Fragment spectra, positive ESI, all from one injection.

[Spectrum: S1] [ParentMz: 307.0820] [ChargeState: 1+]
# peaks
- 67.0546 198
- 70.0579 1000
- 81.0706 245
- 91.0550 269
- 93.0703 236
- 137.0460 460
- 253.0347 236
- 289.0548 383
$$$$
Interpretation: Ion formula probably C15H15O7+. This scan alone may not settle the call. Retention 239 s.
Annotated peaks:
m/z 67.0546 C5H7+
m/z 81.0706 C6H9+
m/z 91.0550 C7H7+
m/z 93.0703 C7H9+
m/z 137.0460 C4H9O5+
m/z 253.0347 C11H9O7+

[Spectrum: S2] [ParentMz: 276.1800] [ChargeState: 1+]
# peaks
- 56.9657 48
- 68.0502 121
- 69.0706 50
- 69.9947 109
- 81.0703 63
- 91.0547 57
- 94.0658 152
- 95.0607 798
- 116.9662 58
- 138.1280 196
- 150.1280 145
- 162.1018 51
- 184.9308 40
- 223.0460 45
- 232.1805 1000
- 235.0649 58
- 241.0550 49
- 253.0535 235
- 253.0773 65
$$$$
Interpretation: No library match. Formula: undetermined. Small ions: 150.1280 C10H16N+, 138.1280 C9H16N+, 95.0607 C5H7N2+, 94.0658 C6H8N+, 91.0547 C7H7+, 81.0703 C6H9+, 68.0502 C4H6N+. Retention 234 s.

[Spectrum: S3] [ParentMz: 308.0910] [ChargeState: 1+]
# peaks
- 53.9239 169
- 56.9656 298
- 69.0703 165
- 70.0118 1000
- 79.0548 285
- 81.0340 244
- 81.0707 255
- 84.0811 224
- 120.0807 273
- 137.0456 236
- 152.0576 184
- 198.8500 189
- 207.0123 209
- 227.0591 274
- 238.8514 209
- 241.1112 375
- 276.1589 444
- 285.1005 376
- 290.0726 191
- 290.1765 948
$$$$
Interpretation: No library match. Formula: undetermined. Small ions: 84.0811 C5H10N+, 81.0707 C6H9+, 79.0548 C6H7+, 69.0703 C5H9+. Often a marker: 84.0811 (lysine or pipecolate immonium); isomers are possible. Retention 234 s.

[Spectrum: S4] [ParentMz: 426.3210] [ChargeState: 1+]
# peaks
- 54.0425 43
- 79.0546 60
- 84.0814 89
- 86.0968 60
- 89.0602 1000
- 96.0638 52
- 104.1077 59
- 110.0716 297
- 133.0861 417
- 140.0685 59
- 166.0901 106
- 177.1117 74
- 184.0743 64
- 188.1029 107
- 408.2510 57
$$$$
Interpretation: Ion formula probably C24H44NO5+. Retention 234 s.
Annotated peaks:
m/z 79.0546 C6H7+
m/z 84.0814 C5H10N+
m/z 86.0968 C5H12N+
m/z 104.1077 C5H14NO+

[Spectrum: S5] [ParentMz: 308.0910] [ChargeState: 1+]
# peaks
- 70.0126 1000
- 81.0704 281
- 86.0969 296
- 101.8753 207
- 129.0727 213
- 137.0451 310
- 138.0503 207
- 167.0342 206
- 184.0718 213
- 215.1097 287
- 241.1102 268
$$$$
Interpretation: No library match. Formula: undetermined. Small ions: 86.0969 C5H12N+, 81.0704 C6H9+. Retention 236 s.

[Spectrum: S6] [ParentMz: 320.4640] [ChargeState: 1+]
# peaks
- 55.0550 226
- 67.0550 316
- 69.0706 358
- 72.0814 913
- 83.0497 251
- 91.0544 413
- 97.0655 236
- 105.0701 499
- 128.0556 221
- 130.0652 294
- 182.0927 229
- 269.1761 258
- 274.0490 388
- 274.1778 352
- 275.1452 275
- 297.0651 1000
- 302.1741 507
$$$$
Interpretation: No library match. Formula: undetermined. Small ions: 105.0701 C8H9+, 91.0544 C7H7+, 72.0814 C4H10N+, 69.0706 C5H9+, 67.0550 C5H7+, 55.0550 C4H7+. Often a marker: 91.0544 (benzyl or tropylium); isomers are possible. Retention 232 s.

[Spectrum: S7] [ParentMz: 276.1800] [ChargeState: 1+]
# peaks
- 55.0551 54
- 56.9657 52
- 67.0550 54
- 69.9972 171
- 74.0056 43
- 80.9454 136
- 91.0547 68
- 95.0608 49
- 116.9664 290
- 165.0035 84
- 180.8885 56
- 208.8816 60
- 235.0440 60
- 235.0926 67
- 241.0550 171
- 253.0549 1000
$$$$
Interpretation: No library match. Formula: undetermined. Small ions: 91.0547 C7H7+, 67.0550 C5H7+, 55.0551 C4H7+. Retention 238 s.

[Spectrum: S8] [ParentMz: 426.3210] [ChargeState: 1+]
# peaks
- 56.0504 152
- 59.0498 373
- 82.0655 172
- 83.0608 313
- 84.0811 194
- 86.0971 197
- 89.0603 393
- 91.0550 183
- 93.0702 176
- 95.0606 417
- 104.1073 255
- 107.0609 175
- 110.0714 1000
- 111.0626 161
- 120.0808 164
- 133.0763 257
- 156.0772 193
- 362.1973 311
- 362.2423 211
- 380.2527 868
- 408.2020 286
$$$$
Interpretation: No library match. Formula: undetermined. Small ions: 104.1073 C5H14NO+, 95.0606 C5H7N2+, 93.0702 C7H9+, 91.0550 C7H7+, 89.0603 C4H9O2+, 86.0971 C5H12N+, 84.0811 C5H10N+, 83.0608 C4H7N2+, 82.0655 C5H8N+, 59.0498 C3H7O+, 56.0504 C3H6N+. Often a marker: 104.1073 (choline), 91.0550 (benzyl or tropylium), 89.0603 (polyethylene glycol unit); isomers are possible. Retention 238 s.

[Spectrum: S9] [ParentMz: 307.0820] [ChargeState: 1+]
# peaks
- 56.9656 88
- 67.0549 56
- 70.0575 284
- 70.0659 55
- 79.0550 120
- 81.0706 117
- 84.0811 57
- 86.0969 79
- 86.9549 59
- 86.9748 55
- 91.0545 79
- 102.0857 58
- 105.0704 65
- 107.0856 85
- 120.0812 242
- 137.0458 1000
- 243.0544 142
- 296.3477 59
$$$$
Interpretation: Ion formula probably C16H11N4O3+. The call may need more than this one scan. Retention 235 s.
Annotated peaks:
m/z 137.0458 C5H5N4O+

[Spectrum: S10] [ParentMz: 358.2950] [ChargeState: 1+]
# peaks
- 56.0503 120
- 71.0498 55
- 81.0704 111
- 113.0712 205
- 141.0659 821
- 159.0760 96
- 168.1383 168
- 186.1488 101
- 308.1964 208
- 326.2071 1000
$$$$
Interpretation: Ion formula probably C20H40NO4+. This scan alone may not settle the call. Much of the strong signal is not assigned to this ion. Retention 238 s.

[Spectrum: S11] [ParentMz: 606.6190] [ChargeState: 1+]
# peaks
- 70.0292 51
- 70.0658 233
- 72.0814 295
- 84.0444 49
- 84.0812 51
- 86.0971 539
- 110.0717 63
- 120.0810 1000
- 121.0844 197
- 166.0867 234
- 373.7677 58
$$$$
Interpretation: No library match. Ranked ion formulas (unconfirmed): C40H80NO2+ (score 0.88, explains 86%). Under C40H80NO2+: fragments: 120.0810 C8H10N+, 86.0971 C5H12N+, 84.0812 C5H10N+, 84.0444 C4H6NO+, 72.0814 C4H10N+, 70.0658 C4H8N+, 70.0292 C3H4NO+. Retention 232 s.

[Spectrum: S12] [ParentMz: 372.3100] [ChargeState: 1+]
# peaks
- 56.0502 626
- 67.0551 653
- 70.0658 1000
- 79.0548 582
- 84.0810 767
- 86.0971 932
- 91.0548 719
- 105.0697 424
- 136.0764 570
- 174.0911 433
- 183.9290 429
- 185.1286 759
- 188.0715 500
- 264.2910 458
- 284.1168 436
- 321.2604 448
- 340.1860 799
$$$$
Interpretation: Ion formula probably C21H42NO4+. This scan alone may not settle the call. Retention 236 s.
Annotated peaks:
m/z 56.0502 C3H6N+
m/z 67.0551 C5H7+
m/z 70.0658 C4H8N+
m/z 79.0548 C6H7+
m/z 84.0810 C5H10N+
m/z 86.0971 C5H12N+
m/z 91.0548 C7H7+
m/z 105.0697 C8H9+
m/z 136.0764 C8H10NO+

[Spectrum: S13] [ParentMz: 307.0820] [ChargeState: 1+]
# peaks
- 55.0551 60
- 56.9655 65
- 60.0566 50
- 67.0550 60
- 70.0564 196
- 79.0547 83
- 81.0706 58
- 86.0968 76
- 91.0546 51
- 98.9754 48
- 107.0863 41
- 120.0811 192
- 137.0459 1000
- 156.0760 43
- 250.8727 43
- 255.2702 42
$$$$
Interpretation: Ion formula probably C16H11N4O3+. The call may need more than this one scan. Retention 234 s.
Annotated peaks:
m/z 137.0459 C5H5N4O+

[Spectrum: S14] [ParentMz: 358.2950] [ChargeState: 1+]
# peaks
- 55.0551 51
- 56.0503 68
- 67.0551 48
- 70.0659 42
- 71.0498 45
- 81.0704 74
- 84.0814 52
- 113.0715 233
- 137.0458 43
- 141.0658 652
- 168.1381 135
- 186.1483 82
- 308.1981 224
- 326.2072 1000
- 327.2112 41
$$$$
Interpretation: Ion formula probably C20H40NO4+. This scan alone may not settle the call. Much of the strong signal is not assigned to this ion. Retention 239 s.

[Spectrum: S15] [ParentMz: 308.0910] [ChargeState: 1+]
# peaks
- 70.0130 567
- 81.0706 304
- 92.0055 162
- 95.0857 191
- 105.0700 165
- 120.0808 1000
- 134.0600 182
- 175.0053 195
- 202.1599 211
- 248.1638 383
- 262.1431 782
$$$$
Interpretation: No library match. Formula: undetermined. Small ions: 105.0700 C8H9+, 95.0857 C7H11+, 81.0706 C6H9+. Retention 239 s.

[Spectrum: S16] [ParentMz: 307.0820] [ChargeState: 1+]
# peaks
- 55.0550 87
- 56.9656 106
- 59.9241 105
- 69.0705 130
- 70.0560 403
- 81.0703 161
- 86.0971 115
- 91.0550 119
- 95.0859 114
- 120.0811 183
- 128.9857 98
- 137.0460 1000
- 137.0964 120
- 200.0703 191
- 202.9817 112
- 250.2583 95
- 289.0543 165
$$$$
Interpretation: Ion formula probably C16H11N4O3+. The call may need more than this one scan. Retention 236 s.

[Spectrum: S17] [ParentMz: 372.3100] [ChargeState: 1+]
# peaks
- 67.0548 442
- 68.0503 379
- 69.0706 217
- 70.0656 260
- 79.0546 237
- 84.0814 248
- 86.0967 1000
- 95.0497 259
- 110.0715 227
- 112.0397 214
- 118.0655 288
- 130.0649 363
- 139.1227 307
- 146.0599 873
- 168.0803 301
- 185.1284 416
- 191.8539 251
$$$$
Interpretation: Ion formula probably C21H42NO4+. This scan alone may not settle the call. Retention 239 s.
Annotated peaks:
m/z 67.0548 C5H7+
m/z 68.0503 C4H6N+
m/z 69.0706 C5H9+
m/z 70.0656 C4H8N+
m/z 79.0546 C6H7+
m/z 84.0814 C5H10N+
m/z 86.0967 C5H12N+
m/z 95.0497 C6H7O+
m/z 112.0397 C5H6NO2+
m/z 118.0655 C8H8N+
m/z 130.0649 C9H8N+

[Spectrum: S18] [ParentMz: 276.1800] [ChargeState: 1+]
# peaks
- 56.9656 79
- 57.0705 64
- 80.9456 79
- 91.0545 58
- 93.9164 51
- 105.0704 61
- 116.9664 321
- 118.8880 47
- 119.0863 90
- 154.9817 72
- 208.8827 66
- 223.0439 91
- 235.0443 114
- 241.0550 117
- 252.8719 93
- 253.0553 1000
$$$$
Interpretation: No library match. Formula: undetermined. Small ions: 119.0863 C9H11+, 105.0704 C8H9+, 91.0545 C7H7+, 57.0705 C4H9+. Retention 237 s.

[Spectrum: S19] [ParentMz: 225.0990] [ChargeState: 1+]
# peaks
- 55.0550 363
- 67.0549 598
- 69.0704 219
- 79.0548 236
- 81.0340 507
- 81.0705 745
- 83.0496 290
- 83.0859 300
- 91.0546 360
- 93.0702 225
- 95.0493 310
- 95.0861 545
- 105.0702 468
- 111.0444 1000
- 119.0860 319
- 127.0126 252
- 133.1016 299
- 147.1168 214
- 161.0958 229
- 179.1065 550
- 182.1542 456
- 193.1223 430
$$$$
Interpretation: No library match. Ranked ion formulas (unconfirmed): C9H13N4O3+ (score 0.25, explains 81%). Small ions: 133.1016 C10H13+, 119.0860 C9H11+, 105.0702 C8H9+, 95.0861 C7H11+, 93.0702 C7H9+, 91.0546 C7H7+, 83.0859 C6H11+, 81.0705 C6H9+, 79.0548 C6H7+, 69.0704 C5H9+, 67.0549 C5H7+, 55.0550 C4H7+. Often a marker: 91.0546 (benzyl or tropylium); isomers are possible. Retention 240 s.

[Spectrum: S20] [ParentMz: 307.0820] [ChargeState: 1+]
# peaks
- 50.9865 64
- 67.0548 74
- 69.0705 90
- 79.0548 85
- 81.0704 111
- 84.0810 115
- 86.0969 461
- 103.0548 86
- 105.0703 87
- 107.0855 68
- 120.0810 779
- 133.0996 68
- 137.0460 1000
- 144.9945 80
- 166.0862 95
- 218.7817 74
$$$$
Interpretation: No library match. Formula: undetermined. Small ions: 120.0810 C8H10N+, 105.0703 C8H9+, 103.0548 C8H7+, 86.0969 C5H12N+, 84.0810 C5H10N+, 81.0704 C6H9+, 79.0548 C6H7+, 69.0705 C5H9+, 67.0548 C5H7+. Often a marker: 120.0810 (phenylalanine immonium), 86.0969 (leucine or isoleucine immonium); isomers are possible. Retention 232 s.

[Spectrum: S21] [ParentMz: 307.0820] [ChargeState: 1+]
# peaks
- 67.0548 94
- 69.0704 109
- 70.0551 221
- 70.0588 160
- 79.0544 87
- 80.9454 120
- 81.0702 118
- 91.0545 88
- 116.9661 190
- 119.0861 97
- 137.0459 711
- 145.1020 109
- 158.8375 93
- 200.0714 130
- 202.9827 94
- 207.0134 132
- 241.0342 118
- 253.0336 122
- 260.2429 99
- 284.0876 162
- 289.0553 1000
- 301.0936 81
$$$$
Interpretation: Ion formula probably C16H11N4O3+. The call may need more than this one scan. Retention 238 s.

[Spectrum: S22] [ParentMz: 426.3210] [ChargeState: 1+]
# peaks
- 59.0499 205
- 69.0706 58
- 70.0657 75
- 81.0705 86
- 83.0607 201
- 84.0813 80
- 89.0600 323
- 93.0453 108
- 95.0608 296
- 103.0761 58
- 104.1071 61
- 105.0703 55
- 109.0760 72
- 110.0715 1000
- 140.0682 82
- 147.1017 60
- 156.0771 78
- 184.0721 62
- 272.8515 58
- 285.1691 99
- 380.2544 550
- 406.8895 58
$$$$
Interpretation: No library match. Formula: undetermined. Small ions: 105.0703 C8H9+, 104.1071 C5H14NO+, 95.0608 C5H7N2+, 89.0600 C4H9O2+, 84.0813 C5H10N+, 83.0607 C4H7N2+, 81.0705 C6H9+, 70.0657 C4H8N+, 69.0706 C5H9+, 59.0499 C3H7O+. Often a marker: 89.0600 (polyethylene glycol unit); isomers are possible. Retention 239 s.

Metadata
Sample origin: Papio
MS platform: Q Exactive
Preparation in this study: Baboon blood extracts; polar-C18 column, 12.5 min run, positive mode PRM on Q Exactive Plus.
Material: blood
Method: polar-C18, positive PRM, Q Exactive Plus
Project: Massive UTEP BB Pos PRM 04192019
Repository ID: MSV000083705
